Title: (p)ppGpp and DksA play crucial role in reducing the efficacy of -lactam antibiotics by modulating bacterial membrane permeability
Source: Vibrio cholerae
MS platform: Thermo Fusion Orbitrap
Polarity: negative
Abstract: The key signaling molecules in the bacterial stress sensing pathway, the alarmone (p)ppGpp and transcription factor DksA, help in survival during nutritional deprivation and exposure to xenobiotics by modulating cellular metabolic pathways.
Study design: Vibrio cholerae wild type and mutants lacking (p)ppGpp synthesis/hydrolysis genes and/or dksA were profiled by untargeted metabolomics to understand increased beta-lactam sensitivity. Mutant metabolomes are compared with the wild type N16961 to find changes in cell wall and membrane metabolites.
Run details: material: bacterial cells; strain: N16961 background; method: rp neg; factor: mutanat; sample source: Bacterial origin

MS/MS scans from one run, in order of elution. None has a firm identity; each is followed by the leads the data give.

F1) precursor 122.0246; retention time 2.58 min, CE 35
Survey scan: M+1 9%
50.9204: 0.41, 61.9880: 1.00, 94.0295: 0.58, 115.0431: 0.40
Ion formula probably C6H4NO2-. This scan alone may not settle the call. Much of the strong signal is not assigned to this ion.

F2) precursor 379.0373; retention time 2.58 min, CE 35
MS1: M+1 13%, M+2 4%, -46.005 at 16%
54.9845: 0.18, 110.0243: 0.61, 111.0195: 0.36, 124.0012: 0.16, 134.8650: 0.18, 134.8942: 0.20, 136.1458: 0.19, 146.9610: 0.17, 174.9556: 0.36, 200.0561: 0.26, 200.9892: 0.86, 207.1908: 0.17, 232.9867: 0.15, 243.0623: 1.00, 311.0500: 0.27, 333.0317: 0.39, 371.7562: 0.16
Precursor loses CH2O2 to 333.0317.

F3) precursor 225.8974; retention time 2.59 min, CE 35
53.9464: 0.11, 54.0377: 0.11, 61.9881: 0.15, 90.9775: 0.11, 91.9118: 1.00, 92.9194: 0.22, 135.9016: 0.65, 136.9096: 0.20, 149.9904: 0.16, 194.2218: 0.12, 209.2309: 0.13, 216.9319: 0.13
Reads as inorganic or metal-containing ion.

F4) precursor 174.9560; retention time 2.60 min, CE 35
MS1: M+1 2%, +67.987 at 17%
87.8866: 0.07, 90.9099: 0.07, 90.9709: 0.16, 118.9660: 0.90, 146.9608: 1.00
Probably not a sample metabolite as such: calcium adduct ion, CaC3H3O6-.

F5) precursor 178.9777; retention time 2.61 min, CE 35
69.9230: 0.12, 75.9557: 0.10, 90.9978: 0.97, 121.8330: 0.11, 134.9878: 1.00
Reads as inorganic or metal-containing ion.

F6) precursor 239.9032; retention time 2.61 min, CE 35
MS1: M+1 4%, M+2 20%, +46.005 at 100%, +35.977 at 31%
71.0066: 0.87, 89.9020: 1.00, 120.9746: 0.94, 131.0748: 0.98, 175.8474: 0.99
Reads as inorganic or metal-containing ion.

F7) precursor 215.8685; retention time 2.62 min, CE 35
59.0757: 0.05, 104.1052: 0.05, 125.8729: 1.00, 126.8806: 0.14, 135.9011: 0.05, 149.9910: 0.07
Reads as inorganic or metal-containing ion.

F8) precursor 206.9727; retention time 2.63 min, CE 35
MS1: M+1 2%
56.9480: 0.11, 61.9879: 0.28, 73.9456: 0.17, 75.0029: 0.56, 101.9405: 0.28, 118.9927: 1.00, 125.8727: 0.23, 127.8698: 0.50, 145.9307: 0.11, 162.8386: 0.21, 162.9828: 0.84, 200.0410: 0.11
Reads as inorganic or metal-containing ion.

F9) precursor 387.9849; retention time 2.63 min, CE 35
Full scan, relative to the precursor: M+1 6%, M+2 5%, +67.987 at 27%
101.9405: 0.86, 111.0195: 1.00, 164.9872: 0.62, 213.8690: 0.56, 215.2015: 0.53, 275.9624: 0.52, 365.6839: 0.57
Reads as inorganic or metal-containing ion.

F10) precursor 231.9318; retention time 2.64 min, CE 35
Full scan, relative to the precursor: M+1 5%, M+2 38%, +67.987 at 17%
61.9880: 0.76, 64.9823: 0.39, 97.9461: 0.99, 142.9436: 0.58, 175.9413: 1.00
Reads as inorganic or metal-containing ion.

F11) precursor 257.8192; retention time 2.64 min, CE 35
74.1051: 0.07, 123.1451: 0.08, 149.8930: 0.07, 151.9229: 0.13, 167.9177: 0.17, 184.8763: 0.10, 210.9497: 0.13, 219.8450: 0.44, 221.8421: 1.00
Reads as inorganic or metal-containing ion.

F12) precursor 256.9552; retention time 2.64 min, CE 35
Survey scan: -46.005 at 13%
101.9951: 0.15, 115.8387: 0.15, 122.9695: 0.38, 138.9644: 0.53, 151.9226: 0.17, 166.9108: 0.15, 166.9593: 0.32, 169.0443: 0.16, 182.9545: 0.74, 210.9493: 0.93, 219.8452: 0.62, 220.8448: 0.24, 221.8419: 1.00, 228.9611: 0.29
Reads as inorganic or metal-containing ion.

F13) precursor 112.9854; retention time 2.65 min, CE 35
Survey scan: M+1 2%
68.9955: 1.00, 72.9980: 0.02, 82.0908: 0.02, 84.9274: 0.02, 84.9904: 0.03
[M-H]- of C2HF3O2; best candidate, uncertain: Trifluoroacetic acid, O=C(O)C(F)(F)F.
Structure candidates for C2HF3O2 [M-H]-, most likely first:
  Trifluoroacetic acid, O=C(O)C(F)(F)F (65%)
  none of these (35%)
Peak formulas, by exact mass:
  68.9955 = CF3-

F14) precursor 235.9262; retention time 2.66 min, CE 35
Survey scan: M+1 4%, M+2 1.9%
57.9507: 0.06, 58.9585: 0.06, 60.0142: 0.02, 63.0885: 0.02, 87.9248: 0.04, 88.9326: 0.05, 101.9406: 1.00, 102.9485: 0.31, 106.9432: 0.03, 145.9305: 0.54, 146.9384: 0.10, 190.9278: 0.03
Reads as inorganic or metal-containing ion.

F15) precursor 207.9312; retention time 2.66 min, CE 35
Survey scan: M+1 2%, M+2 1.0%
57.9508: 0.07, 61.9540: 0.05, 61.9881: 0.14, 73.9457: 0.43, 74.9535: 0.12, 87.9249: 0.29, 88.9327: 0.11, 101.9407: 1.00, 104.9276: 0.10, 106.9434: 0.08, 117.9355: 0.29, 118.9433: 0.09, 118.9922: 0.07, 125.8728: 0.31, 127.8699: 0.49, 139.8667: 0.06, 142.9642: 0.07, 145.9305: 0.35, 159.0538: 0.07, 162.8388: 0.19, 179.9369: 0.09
Reads as inorganic or metal-containing ion.

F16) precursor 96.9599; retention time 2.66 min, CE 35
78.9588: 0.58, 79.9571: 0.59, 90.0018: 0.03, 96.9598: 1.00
Reads as inorganic or metal-containing ion. This scan alone may not settle the call.

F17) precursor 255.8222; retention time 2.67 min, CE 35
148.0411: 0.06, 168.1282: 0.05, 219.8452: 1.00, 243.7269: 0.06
Reads as inorganic or metal-containing ion.

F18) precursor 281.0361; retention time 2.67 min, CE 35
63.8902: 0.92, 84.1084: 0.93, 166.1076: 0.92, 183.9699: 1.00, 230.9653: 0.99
Reads as inorganic or metal-containing ion.

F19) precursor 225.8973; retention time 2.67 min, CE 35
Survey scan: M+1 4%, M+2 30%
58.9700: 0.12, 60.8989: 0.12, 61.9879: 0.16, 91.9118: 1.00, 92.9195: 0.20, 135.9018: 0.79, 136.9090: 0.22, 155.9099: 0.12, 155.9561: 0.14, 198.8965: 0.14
Reads as inorganic or metal-containing ion.
